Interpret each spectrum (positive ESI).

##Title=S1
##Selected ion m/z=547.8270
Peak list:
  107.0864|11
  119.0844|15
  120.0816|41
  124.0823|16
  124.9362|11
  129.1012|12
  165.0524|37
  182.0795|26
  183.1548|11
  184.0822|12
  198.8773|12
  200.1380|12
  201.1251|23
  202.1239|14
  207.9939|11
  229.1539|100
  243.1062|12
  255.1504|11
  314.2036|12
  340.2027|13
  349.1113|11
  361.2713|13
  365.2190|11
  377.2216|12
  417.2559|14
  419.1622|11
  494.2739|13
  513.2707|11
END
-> Small ions: 120.0816 C8H10N+, 107.0864 C8H11+. Possible markers: 120.0816 (phenylalanine immonium). Retention time: 291 s.

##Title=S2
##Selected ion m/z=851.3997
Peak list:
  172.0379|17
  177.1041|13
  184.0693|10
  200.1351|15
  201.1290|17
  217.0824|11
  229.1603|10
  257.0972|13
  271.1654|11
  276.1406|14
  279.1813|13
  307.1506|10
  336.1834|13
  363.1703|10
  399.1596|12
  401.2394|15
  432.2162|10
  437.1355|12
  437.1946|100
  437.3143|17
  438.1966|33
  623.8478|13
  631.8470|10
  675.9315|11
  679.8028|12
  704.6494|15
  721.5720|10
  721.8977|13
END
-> Tentative composition C48H60NaO12+. This scan alone may not settle the call. Retention time: 323 s.
Peak formulas, by exact mass: 217.0824: C11H14NaO3+; 257.0972: C19H13O+; 271.1654: C16H24NaO2+; 279.1813: C13H27O6+; 307.1506: C15H24NaO5+; 363.1703: C25H24NaO+; 401.2394: C17H37O10+

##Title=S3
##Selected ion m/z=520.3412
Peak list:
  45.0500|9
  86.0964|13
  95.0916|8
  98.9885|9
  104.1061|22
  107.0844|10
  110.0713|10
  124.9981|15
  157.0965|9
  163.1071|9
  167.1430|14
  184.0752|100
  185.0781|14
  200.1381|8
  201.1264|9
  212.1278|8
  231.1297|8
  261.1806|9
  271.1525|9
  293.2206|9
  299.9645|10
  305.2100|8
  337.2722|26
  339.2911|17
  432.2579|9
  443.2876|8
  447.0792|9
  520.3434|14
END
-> Ion C26H51NO7P+, likely [M+H]+ of C26H50NO7P; structure open. Likely class: Glycerophospholipids. Retention time: 325 s.
Peak formulas, by exact mass: 86.0964: C5H12N+; 104.1061: C5H14NO+; 107.0844: C8H11+; 167.1430: C11H19O+; 201.1264: C14H17O+; 212.1278: C11H18NO3+; 337.2722: C21H37O3+; 520.3434: C26H51NO7P+ (precursor)

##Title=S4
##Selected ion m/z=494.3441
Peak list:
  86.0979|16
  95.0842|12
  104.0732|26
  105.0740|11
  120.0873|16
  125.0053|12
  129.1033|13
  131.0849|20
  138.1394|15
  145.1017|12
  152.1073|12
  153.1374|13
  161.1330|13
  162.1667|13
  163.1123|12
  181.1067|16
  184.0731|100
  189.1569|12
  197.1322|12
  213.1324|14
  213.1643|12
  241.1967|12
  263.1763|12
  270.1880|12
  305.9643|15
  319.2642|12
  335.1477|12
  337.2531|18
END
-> Small ions: 163.1123 C11H15O+, 161.1330 C12H17+, 152.1073 C9H14NO+, 145.1017 C11H13+, 131.0849 C10H11+. Retention time: 334 s.

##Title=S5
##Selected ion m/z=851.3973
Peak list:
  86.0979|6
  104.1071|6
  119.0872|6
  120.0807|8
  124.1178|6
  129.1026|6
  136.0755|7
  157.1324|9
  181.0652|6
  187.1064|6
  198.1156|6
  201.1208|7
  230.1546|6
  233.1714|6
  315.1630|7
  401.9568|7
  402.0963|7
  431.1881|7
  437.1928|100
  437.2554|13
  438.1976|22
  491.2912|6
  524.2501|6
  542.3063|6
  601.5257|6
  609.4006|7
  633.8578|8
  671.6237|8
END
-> Small ions: 129.1026 C6H13N2O+, 120.0807 C8H10N+, 104.1071 C5H14NO+. Retention time: 344 s.

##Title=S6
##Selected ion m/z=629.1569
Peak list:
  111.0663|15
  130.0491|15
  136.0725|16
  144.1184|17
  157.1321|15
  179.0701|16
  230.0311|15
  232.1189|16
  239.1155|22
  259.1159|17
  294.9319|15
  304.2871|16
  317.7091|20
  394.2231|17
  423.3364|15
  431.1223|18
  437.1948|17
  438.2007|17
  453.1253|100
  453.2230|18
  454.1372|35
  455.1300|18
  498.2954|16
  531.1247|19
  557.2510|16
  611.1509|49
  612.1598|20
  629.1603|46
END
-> Losses from the precursor: C6H8O6 to 453.1253. Small ions: 130.0491 C5H8NO3+. Retention time: 351 s.

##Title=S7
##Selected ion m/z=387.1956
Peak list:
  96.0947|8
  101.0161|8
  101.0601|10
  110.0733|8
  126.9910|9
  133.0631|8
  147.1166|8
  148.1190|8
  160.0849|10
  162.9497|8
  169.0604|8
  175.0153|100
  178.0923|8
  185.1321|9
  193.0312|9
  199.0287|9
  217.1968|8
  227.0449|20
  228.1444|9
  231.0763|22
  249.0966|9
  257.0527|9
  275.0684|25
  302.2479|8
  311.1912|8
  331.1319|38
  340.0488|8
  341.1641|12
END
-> Losses from the precursor: C4H8 to 331.1319. Small ions: 169.0604 C7H9N2O3+, 147.1166 C11H15+, 101.0601 C5H9O2+. Retention time: 363 s.

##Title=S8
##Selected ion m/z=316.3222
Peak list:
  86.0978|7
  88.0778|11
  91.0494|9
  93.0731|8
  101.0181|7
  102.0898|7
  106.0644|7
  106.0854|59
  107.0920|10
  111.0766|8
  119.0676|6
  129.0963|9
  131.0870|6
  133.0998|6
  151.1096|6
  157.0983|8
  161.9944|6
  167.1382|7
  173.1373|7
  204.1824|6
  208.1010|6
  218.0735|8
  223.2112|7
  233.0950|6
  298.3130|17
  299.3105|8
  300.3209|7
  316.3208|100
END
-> Tentative composition C19H42NO2+. Retention time: 382 s.

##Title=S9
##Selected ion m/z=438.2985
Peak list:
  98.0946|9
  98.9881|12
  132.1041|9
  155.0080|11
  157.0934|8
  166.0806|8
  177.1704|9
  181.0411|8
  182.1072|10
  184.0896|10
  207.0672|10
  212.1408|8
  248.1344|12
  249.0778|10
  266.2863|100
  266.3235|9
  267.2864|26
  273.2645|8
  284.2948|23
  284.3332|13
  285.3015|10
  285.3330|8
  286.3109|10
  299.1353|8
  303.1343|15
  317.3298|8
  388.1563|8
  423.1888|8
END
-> Tentative composition C21H45NO6P+. This scan alone may not settle the call. Retention time: 403 s.

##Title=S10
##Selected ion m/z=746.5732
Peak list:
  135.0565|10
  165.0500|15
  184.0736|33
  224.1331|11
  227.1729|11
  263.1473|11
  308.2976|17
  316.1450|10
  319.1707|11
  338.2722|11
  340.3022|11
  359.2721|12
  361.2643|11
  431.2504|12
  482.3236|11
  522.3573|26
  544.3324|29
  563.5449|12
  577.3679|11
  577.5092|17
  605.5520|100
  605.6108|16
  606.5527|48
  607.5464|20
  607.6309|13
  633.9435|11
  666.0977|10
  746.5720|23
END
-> Tentative composition C41H81NO8P+. Likely class: Glycerophospholipids. Retention time: 419 s.
Peak formulas, by exact mass: 319.1707: C22H23O2+; 482.3236: C23H49NO7P+; 522.3573: C26H53NO7P+; 563.5449: C40H69N+•; 605.5520: C39H73O4+; 746.5720: C41H81NO8P+ (precursor)

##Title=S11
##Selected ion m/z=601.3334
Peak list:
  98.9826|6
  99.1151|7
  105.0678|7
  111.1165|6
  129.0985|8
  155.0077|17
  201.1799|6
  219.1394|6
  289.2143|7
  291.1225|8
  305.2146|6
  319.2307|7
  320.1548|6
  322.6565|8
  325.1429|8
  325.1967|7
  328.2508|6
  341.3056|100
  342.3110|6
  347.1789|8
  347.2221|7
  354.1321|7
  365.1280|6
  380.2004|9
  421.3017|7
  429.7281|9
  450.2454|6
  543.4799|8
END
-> A weak lead: LPI 18:0, C27H53O12P, [M+H]+. Retention time: 427 s.
Peak formulas, by exact mass: 111.1165: C8H15+; 289.2143: C19H29O2+; 291.1225: C16H19O5+; 325.1967: C25H25+; 341.3056: C21H41O3+

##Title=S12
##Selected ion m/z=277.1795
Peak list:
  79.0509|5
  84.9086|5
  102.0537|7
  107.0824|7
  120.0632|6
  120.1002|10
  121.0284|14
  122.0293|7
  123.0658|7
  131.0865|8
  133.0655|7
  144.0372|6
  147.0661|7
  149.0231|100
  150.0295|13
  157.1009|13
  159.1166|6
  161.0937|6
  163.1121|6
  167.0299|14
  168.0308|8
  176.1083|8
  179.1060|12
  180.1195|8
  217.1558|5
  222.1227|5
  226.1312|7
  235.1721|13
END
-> Ion C17H25O3+, likely [M+H]+ of C17H24O3; structure open. Retention time: 434 s.
Peak formulas, by exact mass: 121.0284: C7H5O2+; 133.0655: C9H9O+; 149.0231: C8H5O3+; 157.1009: C12H13+; 159.1166: C12H15+; 163.1121: C11H15O+; 179.1060: C11H15O2+

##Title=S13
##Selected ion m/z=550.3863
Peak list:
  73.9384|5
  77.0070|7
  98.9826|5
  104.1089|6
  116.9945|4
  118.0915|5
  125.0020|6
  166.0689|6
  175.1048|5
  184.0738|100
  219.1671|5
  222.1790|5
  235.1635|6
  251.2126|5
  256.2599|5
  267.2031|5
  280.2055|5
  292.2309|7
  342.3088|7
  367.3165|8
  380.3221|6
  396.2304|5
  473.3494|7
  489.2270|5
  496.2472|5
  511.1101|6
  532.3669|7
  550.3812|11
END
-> Ion C28H57NO7P+, likely [M+H]+ of C28H56NO7P; structure open. Likely class: Glycerophospholipids. Retention time: 437 s.
Peak formulas, by exact mass: 280.2055: C20H26N+; 550.3812: C28H57NO7P+ (precursor)

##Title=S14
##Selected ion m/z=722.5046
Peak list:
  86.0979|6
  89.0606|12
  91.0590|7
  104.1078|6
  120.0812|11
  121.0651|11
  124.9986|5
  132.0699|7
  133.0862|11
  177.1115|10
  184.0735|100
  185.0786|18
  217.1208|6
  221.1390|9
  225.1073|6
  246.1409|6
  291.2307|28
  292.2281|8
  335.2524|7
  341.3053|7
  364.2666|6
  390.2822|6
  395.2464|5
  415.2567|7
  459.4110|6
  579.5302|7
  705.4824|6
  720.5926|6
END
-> Small ions: 133.0862 C6H13O3+, 121.0651 C8H9O+, 120.0812 C8H10N+, 104.1078 C5H14NO+, 89.0606 C4H9O2+. Retention time: 443 s.

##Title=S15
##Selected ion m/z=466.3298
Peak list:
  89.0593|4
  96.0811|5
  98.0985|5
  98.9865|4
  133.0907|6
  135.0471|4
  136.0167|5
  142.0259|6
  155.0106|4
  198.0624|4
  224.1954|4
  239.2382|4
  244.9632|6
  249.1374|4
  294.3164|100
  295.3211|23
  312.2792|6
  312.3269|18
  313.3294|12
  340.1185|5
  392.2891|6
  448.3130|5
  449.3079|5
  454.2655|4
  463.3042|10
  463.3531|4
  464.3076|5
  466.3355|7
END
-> Ion C23H49NO6P+, likely [M+H]+ of C23H48NO6P; structure open. Likely class: Glycerophospholipids. Retention time: 446 s.
Peak formulas, by exact mass: 96.0811: C6H10N+; 142.0259: C2H9NO4P+; 155.0106: C3H8O5P+; 239.2382: C16H31O+; 294.3164: C20H40N+; 312.3269: C20H42NO+

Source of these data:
Study organism: Pseudomonas aeruginosa group
Mass spectrometer: maXis
Run details: material: sputum (uncultured); health: cystic fibrosis
Data set: WinCF pH Experiments
Tags: cystic fibrosis
